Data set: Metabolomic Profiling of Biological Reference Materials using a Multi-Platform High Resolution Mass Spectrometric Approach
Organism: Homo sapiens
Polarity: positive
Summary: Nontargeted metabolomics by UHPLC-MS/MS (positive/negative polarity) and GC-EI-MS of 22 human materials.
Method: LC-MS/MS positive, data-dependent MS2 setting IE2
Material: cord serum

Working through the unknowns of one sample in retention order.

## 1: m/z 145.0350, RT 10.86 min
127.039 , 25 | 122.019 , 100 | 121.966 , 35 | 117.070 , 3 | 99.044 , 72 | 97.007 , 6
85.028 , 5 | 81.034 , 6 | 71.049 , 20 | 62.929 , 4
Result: By mass alone: 99.044 C5H7O2+.

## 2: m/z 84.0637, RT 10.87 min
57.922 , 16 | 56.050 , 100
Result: Ion C4H7N2+, likely [M+H]+ of C4H6N2; structure open. What was isolated is the M+1 isotope of that ion. Confidence 0.75.

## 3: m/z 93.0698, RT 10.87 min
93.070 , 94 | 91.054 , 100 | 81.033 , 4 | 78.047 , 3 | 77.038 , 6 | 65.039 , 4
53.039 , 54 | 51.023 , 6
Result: The ion is C7H9+.

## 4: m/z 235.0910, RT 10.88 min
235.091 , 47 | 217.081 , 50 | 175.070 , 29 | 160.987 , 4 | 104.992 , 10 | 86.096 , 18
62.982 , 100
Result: Losses from the precursor: H2O to 217.081, C2H4O2 to 175.070.

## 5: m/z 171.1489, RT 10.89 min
171.149 , 100 C9H19N2O+ (precursor) | 148.018 , 2 | 89.071 , 55 C3H9N2O+ (loss of C6H10) | 83.085 , 7 C6H11+ (loss of C3H8N2O) | 72.044 , 23 C3H6NO+ (loss of C6H13N) | 55.055 , 3 C4H7+
Result: Ion C9H19N2O+, likely [M+H]+ of C9H18N2O; structure open. Confidence 0.90.
Possible structures for C9H18N2O [M+H]+ (probability): 0.28 3-Cyclohexyl-1,1-dimethylurea, CN(C)C(=O)NC1CCCCC1; 0.72 none of these

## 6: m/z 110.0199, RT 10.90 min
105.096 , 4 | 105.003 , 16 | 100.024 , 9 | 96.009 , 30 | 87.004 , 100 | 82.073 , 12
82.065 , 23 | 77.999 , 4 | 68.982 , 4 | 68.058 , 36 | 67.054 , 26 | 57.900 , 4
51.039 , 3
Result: Reads as magnesium adduct ion (MgC2H4N3O+). A better scan would help confirm this. Confidence 0.90.

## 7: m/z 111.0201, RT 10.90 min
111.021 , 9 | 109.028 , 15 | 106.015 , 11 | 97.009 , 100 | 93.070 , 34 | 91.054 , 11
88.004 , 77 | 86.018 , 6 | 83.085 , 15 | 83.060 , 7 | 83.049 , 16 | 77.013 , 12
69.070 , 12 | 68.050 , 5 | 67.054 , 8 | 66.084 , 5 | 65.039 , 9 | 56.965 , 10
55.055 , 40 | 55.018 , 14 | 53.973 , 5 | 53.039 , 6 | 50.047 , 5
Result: Tentative composition C4H8KO+. Another ion of the same compound would help confirm this.

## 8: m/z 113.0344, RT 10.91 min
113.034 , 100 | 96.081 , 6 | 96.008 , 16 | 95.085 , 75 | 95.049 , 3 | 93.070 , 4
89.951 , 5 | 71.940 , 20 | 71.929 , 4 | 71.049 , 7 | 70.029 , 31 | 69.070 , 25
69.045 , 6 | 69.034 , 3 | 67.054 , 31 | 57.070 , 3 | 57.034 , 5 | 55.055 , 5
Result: Ion C4H5N2O2+, likely [M+H]+ of C4H4N2O2; structure open.

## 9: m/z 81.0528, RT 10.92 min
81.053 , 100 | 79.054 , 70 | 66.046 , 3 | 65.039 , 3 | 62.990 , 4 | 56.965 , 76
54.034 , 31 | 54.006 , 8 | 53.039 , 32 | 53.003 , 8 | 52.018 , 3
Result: No annotation.

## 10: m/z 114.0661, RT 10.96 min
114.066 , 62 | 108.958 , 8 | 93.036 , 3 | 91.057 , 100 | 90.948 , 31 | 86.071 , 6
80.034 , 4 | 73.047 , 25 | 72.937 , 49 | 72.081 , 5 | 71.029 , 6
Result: Tentative composition C4H8N3O+. The call may need more than this one scan. Much of the strong signal is not assigned to this ion.

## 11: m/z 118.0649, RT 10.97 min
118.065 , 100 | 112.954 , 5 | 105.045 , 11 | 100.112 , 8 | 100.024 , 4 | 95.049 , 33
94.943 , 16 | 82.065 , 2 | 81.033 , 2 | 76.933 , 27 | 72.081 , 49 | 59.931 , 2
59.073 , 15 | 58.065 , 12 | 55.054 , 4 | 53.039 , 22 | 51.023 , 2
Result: The ion is C8H8N+.

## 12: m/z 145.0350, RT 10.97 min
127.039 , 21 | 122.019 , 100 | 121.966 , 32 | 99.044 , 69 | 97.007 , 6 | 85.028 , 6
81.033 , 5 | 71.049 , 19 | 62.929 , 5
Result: By mass alone: 99.044 C5H7O2+, 85.028 C4H5O2+, 71.049 C4H7O+.

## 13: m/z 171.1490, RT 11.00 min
171.149 , 100 C9H19N2O+ (precursor) | 148.018 , 2 | 146.060 , 2 | 128.049 , 2 | 89.071 , 53 C3H9N2O+ (loss of C6H10) | 83.085 , 7 C6H11+ (loss of C3H8N2O)
72.044 , 23 C3H6NO+ (loss of C6H13N) | 55.055 , 4 C4H7+
Result: Ion C9H19N2O+, likely [M+H]+ of C9H18N2O; structure open. Confidence 0.89.
Possible structures for C9H18N2O [M+H]+ (probability): 0.28 3-Cyclohexyl-1,1-dimethylurea, CN(C)C(=O)NC1CCCCC1; 0.72 none of these

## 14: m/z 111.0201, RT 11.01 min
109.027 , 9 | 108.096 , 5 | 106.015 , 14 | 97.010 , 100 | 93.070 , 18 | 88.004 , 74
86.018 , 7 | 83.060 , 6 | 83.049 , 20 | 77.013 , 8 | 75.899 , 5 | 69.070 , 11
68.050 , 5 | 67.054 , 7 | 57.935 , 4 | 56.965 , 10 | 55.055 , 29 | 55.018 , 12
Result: By mass alone: 55.018 C3H3O+.

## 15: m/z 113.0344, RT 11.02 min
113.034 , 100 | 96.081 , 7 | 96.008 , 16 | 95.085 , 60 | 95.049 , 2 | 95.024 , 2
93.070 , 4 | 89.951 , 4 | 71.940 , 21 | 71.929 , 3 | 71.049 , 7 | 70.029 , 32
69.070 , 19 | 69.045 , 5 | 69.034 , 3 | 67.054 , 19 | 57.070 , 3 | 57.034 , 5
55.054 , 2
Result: Ion C4H5N2O2+, likely [M+H]+ of C4H4N2O2; structure open.

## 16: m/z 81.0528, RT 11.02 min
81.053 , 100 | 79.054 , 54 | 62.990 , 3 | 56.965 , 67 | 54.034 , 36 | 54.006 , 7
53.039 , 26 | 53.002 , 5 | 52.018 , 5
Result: Unassigned.

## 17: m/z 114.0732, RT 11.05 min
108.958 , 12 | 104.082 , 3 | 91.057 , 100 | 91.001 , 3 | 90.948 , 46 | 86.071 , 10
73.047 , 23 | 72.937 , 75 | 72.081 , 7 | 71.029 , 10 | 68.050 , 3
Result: Not annotated.

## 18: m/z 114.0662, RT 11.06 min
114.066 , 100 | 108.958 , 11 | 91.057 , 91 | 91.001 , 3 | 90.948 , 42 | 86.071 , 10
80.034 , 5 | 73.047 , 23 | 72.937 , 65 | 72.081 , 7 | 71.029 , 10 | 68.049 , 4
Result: Tentative composition C4H8N3O+. The call may need more than this one scan. Much of the strong signal is not assigned to this ion.

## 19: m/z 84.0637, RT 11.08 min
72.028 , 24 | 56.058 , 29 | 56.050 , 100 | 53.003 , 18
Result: Ion C4H7N2+, likely [M+H]+ of C4H6N2; structure open. What was isolated is the M+1 isotope of that ion. Confidence 0.91.
